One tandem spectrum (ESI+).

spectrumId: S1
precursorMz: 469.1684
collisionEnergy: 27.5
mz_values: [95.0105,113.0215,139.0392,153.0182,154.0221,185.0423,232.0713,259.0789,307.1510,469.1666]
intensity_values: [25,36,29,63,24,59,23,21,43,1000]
assignment: ["C3H4NaO2+","C3H6NaO3+","C7H7O3+","C7H5O4+",null,"C6H10NaO5+","C11H13NaO4+•","C9H16NaO7+",null,"C20H30NaO11+ precursor"]
-> Best ion formula, uncertain: C20H30NaO11+. Confidence 0.83.

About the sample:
Organism listed for the study: Persicaria chinensis
MS platform: Q Exactive
Project: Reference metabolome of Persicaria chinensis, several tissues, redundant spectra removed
